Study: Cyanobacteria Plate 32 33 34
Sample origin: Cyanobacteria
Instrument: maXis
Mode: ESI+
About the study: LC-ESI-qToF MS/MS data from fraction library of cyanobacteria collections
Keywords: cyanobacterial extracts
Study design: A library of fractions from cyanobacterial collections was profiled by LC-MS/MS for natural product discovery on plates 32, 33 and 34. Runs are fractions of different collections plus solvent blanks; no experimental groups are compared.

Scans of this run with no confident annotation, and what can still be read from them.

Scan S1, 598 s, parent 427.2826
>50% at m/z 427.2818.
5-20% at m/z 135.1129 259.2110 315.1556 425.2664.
Ion formula probably C25H40NaO4+.

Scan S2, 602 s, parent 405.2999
>50% at m/z 149.0232 [C8H5O3+].
5-20% at m/z 150.0247 162.1501 167.0321 261.1458 275.1633 [C17H23O3+] 279.1565.
Ion formula probably C25H41O4+. This ion alone may not settle the call.

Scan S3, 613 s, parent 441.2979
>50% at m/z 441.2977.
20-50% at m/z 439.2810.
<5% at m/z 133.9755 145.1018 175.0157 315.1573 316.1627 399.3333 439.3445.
Likely formula C26H42O4 ([M+Na]+, ion C26H42NaO4+).

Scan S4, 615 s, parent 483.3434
>50% at m/z 441.2975 [C26H42NaO4+].
20-50% at m/z 442.2999 483.3430 [C29H48NaO4+ precursor].
5-20% at m/z 254.1012 423.3208 [C27H44NaO2+] 424.3239 427.2825 [C25H40NaO4+] 439.2794 [C26H40NaO4+] 443.3044 480.5441.
Likely formula C29H48O4 ([M+Na]+, ion C29H48NaO4+). This scan alone may not settle the call.
Possible structures for C29H48O4 [M+Na]+ (probability): CC(=O)OC1CCC2(C)C3CCC4(C)C(C(C)CCCC(C)C)CCC4C3CC(=O)C2(O)C1, p=13%; none of these, p=87%

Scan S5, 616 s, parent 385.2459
>50% at m/z 385.2455.
20-50% at m/z 160.9954.
5-20% at m/z 102.0124 118.9732 [C2H3N2S2+] 273.1205 [C11H21N4S2+].
<5% at m/z 161.9985 162.9912 231.1010 274.1248 275.1214.
Likely formula C19H36N4S2 ([M+H]+, ion C19H37N4S2+).
Possible structures for C19H36N4S2 [M+H]+ (probability): 4,6-bis(octylsulfanyl)-1,3,5-triazin-2-amine, CCCCCCCCSc1nc(N)nc(SCCCCCCCC)n1, p=23%; 6-(dioctylamino)-1H-1,3,5-triazine-2,4-dithione, CCCCCCCCN(CCCCCCCC)c1nc(=S)[nH]c(=S)[nH]1, p=9%; CCCCC(CC)CSc1nc(N)nc(SCC(CC)CCCC)n1 (in silico), p=7%; 6-[bis(2-ethylhexyl)amino]-1H-1,3,5-triazine-2,4-dithione, CCCCC(CC)CN(CC(CC)CCCC)c1nc(=S)[nH]c(=S)[nH]1, p=3%; none of these, p=58%

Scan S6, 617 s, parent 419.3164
>50% at m/z 149.0236 [C8H5O3+].
5-20% at m/z 127.1490 [C9H19+] 150.0265 167.0341 [C8H7O4+] 293.1753 [C17H25O4+].
<5% at m/z 121.0287 [C7H5O2+] 275.1649 [C17H23O3+] 276.1687 294.1797 419.3170 [C26H43O4+ precursor].
[M+H]+ of C26H42O4; probably Diisononyl phthalate, CC(C)CCCCCCOC(=O)c1ccccc1C(=O)OCCCCCCC(C)C or a near isomer. Likely class: Benzene and substituted derivatives.
Possible structures for C26H42O4 [M+H]+ (probability): Diisononyl phthalate, CC(C)CCCCCCOC(=O)c1ccccc1C(=O)OCCCCCCC(C)C, p=36%; Bis(3,5,5-trimethylhexyl) phthalate, CC(CCOC(=O)c1ccccc1C(=O)OCCC(C)CC(C)(C)C)CC(C)(C)C, p=8%; none of these, p=56%

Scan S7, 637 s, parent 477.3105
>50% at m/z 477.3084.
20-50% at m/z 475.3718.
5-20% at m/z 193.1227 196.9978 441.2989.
Ion formula C26H47NaO4P+; adduct and structure open. This scan alone may not settle the call.

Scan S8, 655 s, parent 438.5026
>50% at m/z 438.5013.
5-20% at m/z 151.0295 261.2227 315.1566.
Ion formula probably C30H64N+. This scan alone may not settle the call.

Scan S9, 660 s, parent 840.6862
>50% at m/z 394.3454.
20-50% at m/z 395.3474.
5-20% at m/z 302.1746 394.2842 396.3443 [C24H46NO3+] 469.3230 470.3277 838.7159.
Likely the lipid PE O-44:3 (C49H94NO7P, [M+H]+).
